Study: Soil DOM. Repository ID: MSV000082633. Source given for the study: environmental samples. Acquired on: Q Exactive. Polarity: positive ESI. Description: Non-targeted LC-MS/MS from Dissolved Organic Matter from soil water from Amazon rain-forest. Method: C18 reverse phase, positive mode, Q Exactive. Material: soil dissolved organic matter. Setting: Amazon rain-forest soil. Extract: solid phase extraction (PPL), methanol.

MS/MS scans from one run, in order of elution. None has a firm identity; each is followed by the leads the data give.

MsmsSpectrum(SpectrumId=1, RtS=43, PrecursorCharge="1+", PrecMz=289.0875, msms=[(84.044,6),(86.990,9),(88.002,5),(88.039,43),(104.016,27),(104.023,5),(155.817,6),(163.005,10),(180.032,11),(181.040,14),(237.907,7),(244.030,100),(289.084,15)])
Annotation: Precursor loses C2H7N to 244.030.

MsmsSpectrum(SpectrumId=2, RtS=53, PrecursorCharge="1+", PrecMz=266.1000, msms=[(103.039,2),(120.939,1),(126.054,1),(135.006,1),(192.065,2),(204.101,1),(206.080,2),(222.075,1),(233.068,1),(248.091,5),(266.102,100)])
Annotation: Precursor loses C2H4O2 to 206.080.

MsmsSpectrum(SpectrumId=3, RtS=219, PrecursorCharge="1+", PrecMz=384.2000, msms=[(127.075,88,"C7H11O2+"),(163.038,31,"C9H7O3+"),(229.085,11),(253.084,26,"C16H13O3+"),(271.095,96,"C16H15O4+"),(289.106,100,"C16H17O5+ (C3H13NO2 lost)"),(299.089,30),(307.116,28,"C16H19O6+ (C3H11NO lost)"),(317.101,22),(321.133,26),(331.117,24),(339.143,33,"C17H23O7+ (C2H7N lost)"),(349.093,14),(349.127,24)])
Annotation: Ion formula probably C19H30NO7+. Estimated probability 0.57.

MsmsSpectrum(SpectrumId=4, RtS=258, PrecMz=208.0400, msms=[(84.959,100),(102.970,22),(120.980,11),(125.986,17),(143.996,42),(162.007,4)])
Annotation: Likely inorganic or metal-containing ion. Estimated probability 0.80.

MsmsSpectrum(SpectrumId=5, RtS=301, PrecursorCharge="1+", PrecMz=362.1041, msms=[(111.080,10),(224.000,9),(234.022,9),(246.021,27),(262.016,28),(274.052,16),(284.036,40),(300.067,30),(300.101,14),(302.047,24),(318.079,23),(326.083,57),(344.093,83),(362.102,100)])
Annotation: Precursor loses H2O to 344.093, 2 H2O to 326.083. Formula candidates: C12H21NNaO10+, score 0.59; C18H20NO5S+, score 0.40. The first would be C12H21NO10 as [M+Na]+. Under C12H21NNaO10+: fragment formulas: 344.093 C12H19NNaO9+, 318.079 C10H17NNaO9+, 302.047 C9H13NNaO9+, 300.067 C10H15NNaO8+, 274.052 C8H13NNaO8+, 262.016 C6H9NNaO9+, 246.021 C6H9NNaO8+, 234.022 C5H9NNaO8+, 224.000 C3H7NNaO9+, 111.080 C7H11O+.

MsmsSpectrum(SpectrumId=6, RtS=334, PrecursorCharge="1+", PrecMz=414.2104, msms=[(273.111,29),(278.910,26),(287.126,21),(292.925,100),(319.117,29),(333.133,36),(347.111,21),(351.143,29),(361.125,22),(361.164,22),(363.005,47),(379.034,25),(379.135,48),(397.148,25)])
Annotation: The ion is C20H32NO8+. A better scan would help confirm this. Some main peaks are unassigned, so the spectrum may be mixed.

MsmsSpectrum(SpectrumId=7, RtS=347, PrecursorCharge="1+", PrecMz=172.1324, msms=[(83.085,3),(89.071,3),(89.939,3),(95.085,7,"C7H11+ (C2H7NO2 lost)"),(109.101,100,"C8H13+ (CH5NO2 lost)"),(111.080,3),(119.085,6,"C9H11+ (2 H2O + NH3 lost)"),(125.961,8),(130.966,11),(137.096,6,"C9H13O+ (H2O + NH3 lost)"),(148.976,27),(155.106,15,"C9H15O2+ (NH3 lost)")])
Annotation: C9H18NO2+; most likely C9H14O2 as [M+NH4]+. No structure assigned. Estimated probability 0.86.

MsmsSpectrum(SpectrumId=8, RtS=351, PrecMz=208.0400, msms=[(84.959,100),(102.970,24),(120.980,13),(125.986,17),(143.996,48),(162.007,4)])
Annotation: Likely inorganic or metal-containing ion. Estimated probability 0.80.

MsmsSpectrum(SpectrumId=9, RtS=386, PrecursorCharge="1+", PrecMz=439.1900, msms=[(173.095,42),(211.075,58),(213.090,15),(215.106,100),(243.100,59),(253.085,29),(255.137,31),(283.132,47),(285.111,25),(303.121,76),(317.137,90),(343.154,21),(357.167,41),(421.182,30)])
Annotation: Unknown.

MsmsSpectrum(SpectrumId=10, RtS=543, PrecursorCharge="1+", PrecMz=226.1794, msms=[(81.070,29,"C6H9+"),(83.085,24,"C6H11+"),(84.959,32),(91.054,15,"C7H7+"),(95.085,23,"C7H11+"),(97.101,16,"C7H13+"),(107.085,22,"C8H11+"),(121.101,19,"C9H13+"),(143.996,18),(162.007,50),(163.148,34,"C12H19+ (CH5NO2 lost)"),(180.174,76,"C12H22N+ (CH2O2 lost)"),(181.158,13,"C12H21O+ (CH3NO lost)"),(226.179,100,"precursor")])
Annotation: Ion formula probably C13H24NO2+. Estimated probability 0.80.

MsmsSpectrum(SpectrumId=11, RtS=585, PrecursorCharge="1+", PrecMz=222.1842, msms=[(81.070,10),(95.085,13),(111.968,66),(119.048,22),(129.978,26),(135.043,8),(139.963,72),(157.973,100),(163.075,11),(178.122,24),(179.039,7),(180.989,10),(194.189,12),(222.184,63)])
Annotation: Ion formula probably C14H24NO+. May be an in-source fragment. Some main peaks are unassigned, so the spectrum may be mixed.

MsmsSpectrum(SpectrumId=12, RtS=629, PrecursorCharge="1+", PrecMz=422.2515, msms=[(90.977,6),(103.119,6),(121.063,8,"C8H9O+"),(177.091,6),(217.084,50,"C13H13O3+"),(219.100,10,"C13H15O3+"),(273.147,100,"C17H21O3+"),(303.158,59,"C18H23O4+"),(349.163,60,"C19H25O6+ (C4H11N lost)"),(405.227,27)])
Annotation: C23H36NO6+; most likely C23H32O6 as [M+NH4]+. No structure assigned. Estimated probability 0.88.

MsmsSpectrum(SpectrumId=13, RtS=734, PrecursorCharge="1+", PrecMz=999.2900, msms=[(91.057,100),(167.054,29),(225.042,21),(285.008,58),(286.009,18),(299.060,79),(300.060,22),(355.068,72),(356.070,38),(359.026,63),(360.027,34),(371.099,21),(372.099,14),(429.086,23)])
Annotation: Likely siloxane background ion. Estimated probability 0.95.

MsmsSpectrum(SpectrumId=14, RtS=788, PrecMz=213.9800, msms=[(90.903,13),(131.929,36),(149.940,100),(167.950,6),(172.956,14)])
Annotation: Likely inorganic or metal-containing ion. Estimated probability 0.80.
